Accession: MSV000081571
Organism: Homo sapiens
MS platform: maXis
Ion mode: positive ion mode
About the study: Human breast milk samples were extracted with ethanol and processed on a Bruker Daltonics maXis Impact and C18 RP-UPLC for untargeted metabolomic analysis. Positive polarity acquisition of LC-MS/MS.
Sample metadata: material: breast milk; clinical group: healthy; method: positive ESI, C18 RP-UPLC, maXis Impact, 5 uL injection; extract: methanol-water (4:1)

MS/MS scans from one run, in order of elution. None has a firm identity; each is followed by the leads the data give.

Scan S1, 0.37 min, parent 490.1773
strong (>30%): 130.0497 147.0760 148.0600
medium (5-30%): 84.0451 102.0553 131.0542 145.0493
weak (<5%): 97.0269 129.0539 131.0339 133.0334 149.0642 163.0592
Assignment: Likely magnesium adduct ion: MgC17H30N4O11+.

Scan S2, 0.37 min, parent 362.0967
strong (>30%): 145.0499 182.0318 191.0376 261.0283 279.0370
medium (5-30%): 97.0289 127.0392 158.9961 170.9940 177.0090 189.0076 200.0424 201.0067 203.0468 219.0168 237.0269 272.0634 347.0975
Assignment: Small ions: 127.0392 C6H7O3+, 97.0289 C5H5O2+.

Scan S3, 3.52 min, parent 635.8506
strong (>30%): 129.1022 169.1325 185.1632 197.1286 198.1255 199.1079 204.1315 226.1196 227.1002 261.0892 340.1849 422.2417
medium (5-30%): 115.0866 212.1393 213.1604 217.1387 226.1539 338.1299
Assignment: Small ions: 129.1022 C6H13N2O+, 115.0866 C5H11N2O+.

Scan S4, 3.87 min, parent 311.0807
strong (>30%): 108.0441 [C6H6NO+] 156.0764 [C6H10N3O2+]
medium (5-30%): 92.0502 [C6H6N+] 141.0529 154.0610 [C6H8N3O2+] 155.0684 156.0112 [C6H6NO2S+] 157.0799 173.0573 218.0236 [C6H8N3O4S+ loss of C6H7N] 230.0784 245.1044 [C12H13N4O2+ loss of H2O2S] 311.0793 [C12H15N4O4S+ (precursor)]
weak (<5%): 110.0589 126.0656 127.0492 157.0489 246.1039
Assignment: Likely Sulfadimethoxine, COc1cc(NS(=O)(=O)c2ccc(N)cc2)nc(OC)n1 (C12H14N4O4S, [M+H]+).
Ranked candidates for C12H14N4O4S [M+H]+: 78% Sulfadimethoxine, COc1cc(NS(=O)(=O)c2ccc(N)cc2)nc(OC)n1; 9% sulphamoprine, COc1cc(OC)nc(NS(=O)(=O)c2ccc(N)cc2)n1; 5% Sulfadoxine, COc1ncnc(NS(=O)(=O)c2ccc(N)cc2)c1OC; 8% not listed

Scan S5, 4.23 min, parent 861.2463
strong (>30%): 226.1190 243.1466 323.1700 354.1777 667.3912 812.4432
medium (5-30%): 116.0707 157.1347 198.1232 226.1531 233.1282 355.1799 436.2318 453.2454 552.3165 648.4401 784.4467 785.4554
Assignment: Small ions: 116.0707 C5H10NO2+.

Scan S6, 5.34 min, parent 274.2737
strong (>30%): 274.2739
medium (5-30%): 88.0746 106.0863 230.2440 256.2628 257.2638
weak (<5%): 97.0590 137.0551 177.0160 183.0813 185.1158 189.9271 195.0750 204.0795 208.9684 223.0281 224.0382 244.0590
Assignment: Ion formula C16H36NO2+; adduct and structure open.

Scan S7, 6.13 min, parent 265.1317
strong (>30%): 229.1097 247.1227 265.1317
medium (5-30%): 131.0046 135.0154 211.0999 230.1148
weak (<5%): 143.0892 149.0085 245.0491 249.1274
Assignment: Mass differences fit 2 H2O to 229.1097, 3 H2O to 211.0999.

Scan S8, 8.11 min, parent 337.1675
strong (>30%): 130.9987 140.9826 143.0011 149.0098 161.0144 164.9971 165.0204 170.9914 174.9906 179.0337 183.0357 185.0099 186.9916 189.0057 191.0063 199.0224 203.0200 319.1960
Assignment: Likely metal adduct ion. A better scan would help confirm this.

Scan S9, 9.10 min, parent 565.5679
strong (>30%): 282.2794 [C18H36NO+] 310.3115 [C20H40NO+]
medium (5-30%): 184.0687 281.2947 [C18H37N2+] 283.2844 284.2804 299.3056 [C18H39N2O+] 309.3304 310.9951 311.3127 311.3603 327.3362 [C20H43N2O+] 328.3399 340.8242 365.1055 514.2863 563.3759 565.5668 [C36H73N2O2+ (precursor)]
Assignment: Best ion formula, uncertain: C36H73N2O2+.
Ranked candidates for C36H72N2O2 [M+H]+: 22% N-[2-(hexadecanoylamino)ethyl]octadecanamide, CCCCCCCCCCCCCCCCCC(=O)NCCNC(=O)CCCCCCCCCCCCCCC; 11% N-[4-(hexadecanoylamino)butyl]hexadecanamide, CCCCCCCCCCCCCCCC(=O)NCCCCNC(=O)CCCCCCCCCCCCCCC; 67% not listed

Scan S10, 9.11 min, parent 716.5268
strong (>30%): 575.5007 [C37H67O4+]
medium (5-30%): 110.1058 123.1188 151.1460 184.0743 202.0044 239.2411 302.8428 313.2738 [C19H37O3+] 365.1106 391.9948 421.2689 444.3167 576.5046 577.5350 603.4009 [C32H60O8P+] 604.5622 677.4732
Assignment: Best ion formula, uncertain: C39H75NO8P+. A better scan would help confirm this.

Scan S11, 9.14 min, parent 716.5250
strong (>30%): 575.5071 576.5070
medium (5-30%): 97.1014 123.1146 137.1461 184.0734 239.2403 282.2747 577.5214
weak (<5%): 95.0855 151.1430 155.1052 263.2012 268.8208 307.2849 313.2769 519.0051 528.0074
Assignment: Ion formula C39H75NO8P+; adduct and structure open. A better scan would help confirm this.

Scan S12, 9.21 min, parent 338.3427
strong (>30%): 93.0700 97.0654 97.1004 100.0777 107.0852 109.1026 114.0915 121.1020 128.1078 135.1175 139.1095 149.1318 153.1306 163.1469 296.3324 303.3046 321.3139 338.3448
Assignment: Formula candidates: C22H44NO+ 0.77. Top candidate: [M+H]+ of C22H43NO. If C22H44NO+: main product ions: 321.3139 C22H41O+, 303.3046 C22H39+, 296.3324 C20H42N+, 149.1318 C11H17+, 135.1175 C10H15+, 128.1078 C7H14NO+, 121.1020 C9H13+, 114.0915 C6H12NO+, 107.0852 C8H11+, 97.1004 C7H13+, 97.0654 C6H9O+, 93.0700 C7H9+. Mass differences fit H2O + NH3 to 303.3046, C2H2O to 296.3324.

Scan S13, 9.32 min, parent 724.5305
strong (>30%): 361.2749 [C23H37O3+] 364.2645 [C25H34NO+]
medium (5-30%): 91.0585 95.0866 105.0690 [C8H9+] 121.1026 129.0686 133.1033 135.1179 203.1834 266.2859 269.2296 279.2679 [C19H35O+] 362.2821 [C19H41NO3P+] 365.2672 438.2967 [C21H45NO6P+] 542.4985 666.4869 [C38H69NO6P+ loss of C3H6O]
Assignment: Best ion formula, uncertain: C41H75NO7P+. Class: Glycerophospholipids.

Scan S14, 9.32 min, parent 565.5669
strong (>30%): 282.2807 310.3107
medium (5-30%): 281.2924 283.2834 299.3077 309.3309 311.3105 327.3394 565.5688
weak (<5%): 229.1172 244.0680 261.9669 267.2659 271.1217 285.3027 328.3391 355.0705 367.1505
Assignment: Ion formula C36H73N2O2+; adduct and structure open. A better scan would help confirm this.

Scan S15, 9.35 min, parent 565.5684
strong (>30%): 282.2802 [C18H36NO+] 310.3120 [C20H40NO+] 311.3172
medium (5-30%): 281.2978 283.2873 299.3067 [C18H39N2O+] 300.3059 309.3283 327.3402 328.3376 565.5660 [C36H73N2O2+ (precursor)]
weak (<5%): 184.0717 257.1009 261.9504 360.0813 368.0916 493.4930 563.3671
Assignment: [M+H]+ of C36H72N2O2; probably N-[2-(hexadecanoylamino)ethyl]octadecanamide, CCCCCCCCCCCCCCCCCC(=O)NCCNC(=O)CCCCCCCCCCCCCCC or a near isomer. Class: Fatty Acyls.
Ranked candidates for C36H72N2O2 [M+H]+: 73% N-[2-(hexadecanoylamino)ethyl]octadecanamide, CCCCCCCCCCCCCCCCCC(=O)NCCNC(=O)CCCCCCCCCCCCCCC; 27% not listed
